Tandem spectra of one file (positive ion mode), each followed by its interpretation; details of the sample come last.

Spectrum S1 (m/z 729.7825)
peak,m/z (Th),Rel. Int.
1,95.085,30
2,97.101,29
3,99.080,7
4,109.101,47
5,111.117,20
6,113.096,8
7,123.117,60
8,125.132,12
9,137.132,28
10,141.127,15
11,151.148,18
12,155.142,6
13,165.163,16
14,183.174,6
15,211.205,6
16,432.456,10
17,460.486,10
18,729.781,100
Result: Tentative formulas, best first: C51H101O+ 0.75. If right, neutral C51H100O, [M+H]+. Under C51H101O+: peaks explained: 211.205 C14H27O+, 183.174 C12H23O+, 165.163 C12H21+, 155.142 C10H19O+, 151.148 C11H19+, 141.127 C9H17O+, 137.132 C10H17+, 125.132 C9H17+, 123.117 C9H15+, 113.096 C7H13O+, 111.117 C8H15+, 109.101 C8H13+, 99.080 C6H11O+, 97.101 C7H13+, 95.085 C7H11+. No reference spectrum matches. Elutes at 72.6 min.

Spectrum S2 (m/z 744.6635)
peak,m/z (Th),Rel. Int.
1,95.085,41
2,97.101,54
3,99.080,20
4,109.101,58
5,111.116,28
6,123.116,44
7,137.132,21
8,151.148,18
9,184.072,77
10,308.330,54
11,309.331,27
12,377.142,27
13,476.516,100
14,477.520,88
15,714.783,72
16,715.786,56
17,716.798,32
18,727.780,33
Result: Small ions: 151.148 C11H19+, 123.116 C9H15+, 111.116 C8H15+, 109.101 C8H13+, 97.101 C7H13+, 95.085 C7H11+. No confident formula. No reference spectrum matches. Elutes at 72.6 min.

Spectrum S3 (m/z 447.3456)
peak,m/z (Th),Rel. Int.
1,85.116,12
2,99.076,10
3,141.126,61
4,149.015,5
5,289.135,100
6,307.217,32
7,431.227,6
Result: Best ion formula, uncertain: C28H47O4+. This scan alone may not settle the call. Some main peaks are unassigned, so the spectrum may be mixed. Elutes at 72.8 min.

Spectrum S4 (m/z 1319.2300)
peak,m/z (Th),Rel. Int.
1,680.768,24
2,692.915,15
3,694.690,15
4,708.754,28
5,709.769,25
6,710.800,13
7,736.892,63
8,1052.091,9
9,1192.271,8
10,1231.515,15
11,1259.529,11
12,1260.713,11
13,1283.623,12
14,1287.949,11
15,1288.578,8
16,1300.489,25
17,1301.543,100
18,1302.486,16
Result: Best ion formula, uncertain: C90H160NO4+. Another ion of the same compound would help confirm this. Some main peaks are unassigned, so the spectrum may be mixed. Elutes at 72.8 min.

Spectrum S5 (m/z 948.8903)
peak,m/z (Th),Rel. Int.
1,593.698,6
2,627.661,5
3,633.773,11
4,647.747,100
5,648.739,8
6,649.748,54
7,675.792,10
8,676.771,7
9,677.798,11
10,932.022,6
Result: Best ion formula, uncertain: C60H118NO6+. Elutes at 72.8 min.

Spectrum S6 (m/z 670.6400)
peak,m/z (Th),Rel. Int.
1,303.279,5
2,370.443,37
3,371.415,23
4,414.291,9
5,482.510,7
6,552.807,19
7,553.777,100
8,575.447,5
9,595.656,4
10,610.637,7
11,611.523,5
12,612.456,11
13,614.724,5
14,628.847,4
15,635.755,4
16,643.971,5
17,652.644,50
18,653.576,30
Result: Reads as inorganic or metal-containing ion. This scan alone may not settle the call. Elutes at 72.9 min.

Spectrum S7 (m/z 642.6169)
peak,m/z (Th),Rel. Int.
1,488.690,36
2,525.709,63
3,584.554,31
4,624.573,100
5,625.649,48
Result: Best ion formula, uncertain: C43H80NO2+. Elutes at 73.0 min.

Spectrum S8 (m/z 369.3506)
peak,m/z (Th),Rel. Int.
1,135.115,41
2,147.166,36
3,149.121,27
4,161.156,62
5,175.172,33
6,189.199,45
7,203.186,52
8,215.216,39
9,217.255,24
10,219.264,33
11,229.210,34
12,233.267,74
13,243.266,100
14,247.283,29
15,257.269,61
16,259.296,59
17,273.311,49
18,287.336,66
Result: Composition C27H45+; not identified further. This scan alone may not settle the call. Some main peaks are unassigned, so the spectrum may be mixed. Elutes at 73.1 min.

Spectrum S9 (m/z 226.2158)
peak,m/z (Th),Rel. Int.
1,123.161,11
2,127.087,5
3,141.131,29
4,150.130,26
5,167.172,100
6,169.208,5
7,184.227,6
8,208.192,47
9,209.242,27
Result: Best ion formula, uncertain: C14H28NO+. This scan alone may not settle the call. Some main peaks are unassigned, so the spectrum may be mixed. Elutes at 73.2 min.

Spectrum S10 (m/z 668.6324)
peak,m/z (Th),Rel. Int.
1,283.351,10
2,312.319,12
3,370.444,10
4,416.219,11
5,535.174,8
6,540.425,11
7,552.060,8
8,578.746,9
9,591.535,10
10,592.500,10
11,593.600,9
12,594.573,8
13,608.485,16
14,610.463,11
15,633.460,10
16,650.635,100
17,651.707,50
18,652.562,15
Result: Best ion formula, uncertain: C45H82NO2+. This scan alone may not settle the call. Elutes at 73.2 min.

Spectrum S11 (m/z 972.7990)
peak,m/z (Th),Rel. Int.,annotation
1,649.623,43,C46H81O+
2,651.627,100,C42H83O4+
3,673.776,4,
4,954.104,9,
5,955.092,13,
6,956.060,6,
Result: Best ion formula, uncertain: C63H106NO6+. Elutes at 73.3 min.

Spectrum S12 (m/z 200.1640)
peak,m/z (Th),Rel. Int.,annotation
1,98.096,21,C6H12N+
2,116.107,100,C6H14NO+ (loss of C5H8O)
3,139.123,8,
4,140.106,5,C8H14NO+ (loss of C3H8O)
5,140.126,4,
6,158.117,38,C8H16NO2+ (loss of C3H6)
7,200.164,4,C11H22NO2+ (precursor)
Result: C11H22NO2+; most likely C11H21NO2 as [M+H]+. No structure assigned. Elutes at 73.3 min.

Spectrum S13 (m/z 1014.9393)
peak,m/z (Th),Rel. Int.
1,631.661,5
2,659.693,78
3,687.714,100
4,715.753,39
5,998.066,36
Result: Best ion formula, uncertain: C65H124NO6+. This scan alone may not settle the call. Elutes at 73.3 min.

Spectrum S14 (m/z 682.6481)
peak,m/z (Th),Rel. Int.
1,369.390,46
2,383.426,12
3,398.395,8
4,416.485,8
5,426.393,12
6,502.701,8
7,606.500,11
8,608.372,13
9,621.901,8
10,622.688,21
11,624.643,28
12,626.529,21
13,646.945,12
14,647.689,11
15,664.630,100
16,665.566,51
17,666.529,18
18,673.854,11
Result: Best ion formula, uncertain: C46H84NO2+. Elutes at 73.4 min.

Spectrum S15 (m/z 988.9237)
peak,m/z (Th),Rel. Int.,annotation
1,575.648,5,C41H83+
2,577.638,22,
3,603.661,30,
4,605.683,20,
5,633.714,100,
6,661.760,26,C47H97+
7,687.758,30,
8,689.788,83,C49H101+
9,691.774,7,
10,703.849,4,
11,715.802,71,C51H103+
12,717.781,17,C50H101O+
13,743.903,7,
14,971.378,7,
15,972.072,31,
Result: Best ion formula, uncertain: C63H122NO6+. Elutes at 73.5 min.

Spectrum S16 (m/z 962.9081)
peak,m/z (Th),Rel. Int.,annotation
1,549.605,16,
2,551.611,13,C38H79O+
3,563.600,11,
4,577.642,69,
5,579.655,12,
6,605.681,13,
7,661.755,33,C47H97+
8,663.732,97,C46H95O+
9,664.538,4,
10,675.755,8,
11,677.751,16,C47H97O+
12,689.749,100,C48H97O+
13,691.768,57,C48H99O+
14,703.798,9,C50H103+
15,717.796,10,
16,945.394,6,
17,946.072,17,
Result: Best ion formula, uncertain: C61H120NO6+. Elutes at 73.5 min.

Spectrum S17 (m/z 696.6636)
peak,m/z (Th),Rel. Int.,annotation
1,311.303,10,
2,329.409,6,
3,369.370,100,C24H49O2+
4,586.081,4,
5,609.271,4,
6,620.633,6,C41H82NO2+ (loss of C6H4)
7,636.420,17,
8,638.545,13,
9,660.692,5,
10,661.795,7,
11,678.623,87,
12,679.637,54,C47H83O2+ (loss of NH3)
Result: Best ion formula, uncertain: C47H86NO2+. Elutes at 73.7 min.

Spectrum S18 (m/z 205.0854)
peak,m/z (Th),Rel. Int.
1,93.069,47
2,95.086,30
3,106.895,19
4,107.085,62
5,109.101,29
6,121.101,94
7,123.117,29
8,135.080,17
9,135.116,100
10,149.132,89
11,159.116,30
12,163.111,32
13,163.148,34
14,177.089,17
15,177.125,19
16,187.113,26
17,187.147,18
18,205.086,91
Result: Composition C12H13O3+; not identified further. Elutes at 73.7 min.

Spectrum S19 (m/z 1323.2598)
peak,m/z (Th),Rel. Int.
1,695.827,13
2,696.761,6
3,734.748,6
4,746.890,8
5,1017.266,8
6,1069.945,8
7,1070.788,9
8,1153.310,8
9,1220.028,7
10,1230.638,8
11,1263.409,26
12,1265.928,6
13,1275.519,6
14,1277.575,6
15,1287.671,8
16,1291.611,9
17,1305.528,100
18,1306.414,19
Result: Best ion formula, uncertain: C90H164NO4+. Another ion of the same compound would help confirm this. Elutes at 73.7 min.

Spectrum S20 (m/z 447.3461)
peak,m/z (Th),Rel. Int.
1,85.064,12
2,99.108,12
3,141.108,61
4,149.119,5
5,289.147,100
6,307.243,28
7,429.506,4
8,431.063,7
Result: Best ion formula, uncertain: C28H47O4+. This scan alone may not settle the call. Some main peaks are unassigned, so the spectrum may be mixed. Elutes at 73.8 min.

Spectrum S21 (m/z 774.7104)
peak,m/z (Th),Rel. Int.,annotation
1,184.124,6,
2,369.372,100,C24H49O2+
3,435.656,8,
4,492.737,5,
5,536.768,6,
6,730.905,8,
7,738.714,5,
8,755.847,5,
9,756.884,36,
10,757.893,42,
Result: Best ion formula, uncertain: C53H92NO2+. Elutes at 73.8 min.

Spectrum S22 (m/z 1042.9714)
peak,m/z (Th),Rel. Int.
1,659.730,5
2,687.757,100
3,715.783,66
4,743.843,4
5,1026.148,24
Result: Best ion formula, uncertain: C67H128NO6+. This scan alone may not settle the call. Elutes at 73.9 min.

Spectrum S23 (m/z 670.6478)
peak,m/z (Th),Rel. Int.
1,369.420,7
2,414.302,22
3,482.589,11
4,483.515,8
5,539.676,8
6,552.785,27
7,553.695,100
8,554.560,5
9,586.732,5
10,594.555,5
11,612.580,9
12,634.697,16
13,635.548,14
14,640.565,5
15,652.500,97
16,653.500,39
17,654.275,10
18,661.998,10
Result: Best ion formula, uncertain: C45H84NO2+. This scan alone may not settle the call. Elutes at 73.9 min.

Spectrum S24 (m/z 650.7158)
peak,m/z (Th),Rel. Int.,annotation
1,282.315,8,C19H40N+
2,328.356,83,C21H46NO+
3,338.377,15,C23H48N+
4,352.392,3,C24H50N+
5,356.387,29,C23H50NO+
6,370.403,4,C24H52NO+
7,408.455,8,C28H58N+
8,412.450,6,C27H58NO+
9,450.502,5,C31H64N+
10,492.548,4,C34H70N+
11,496.544,6,C33H70NO+
12,632.705,4,C44H90N+ (loss of H2O)
13,650.716,100,C44H92NO+ (precursor)
Result: Best ion formula, uncertain: C44H92NO+. Elutes at 74.3 min.

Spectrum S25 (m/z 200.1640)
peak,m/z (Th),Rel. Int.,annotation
1,98.096,20,C6H12N+
2,116.107,100,C6H14NO+ (loss of C5H8O)
3,139.123,13,
4,140.107,5,C8H14NO+ (loss of C3H8O)
5,140.126,5,
6,158.117,41,C8H16NO2+ (loss of C3H6)
7,200.164,5,C11H22NO2+ (precursor)
Result: C11H22NO2+; most likely C11H21NO2 as [M+H]+. No structure assigned. Elutes at 74.3 min.

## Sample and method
Organism: Homo sapiens
MS platform: LTQ Orbitrap Velos
Method: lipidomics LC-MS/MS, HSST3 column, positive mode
Material: primary lung fibroblasts
Time: 0 h
Treatment: icMERS-CoV infection
Title: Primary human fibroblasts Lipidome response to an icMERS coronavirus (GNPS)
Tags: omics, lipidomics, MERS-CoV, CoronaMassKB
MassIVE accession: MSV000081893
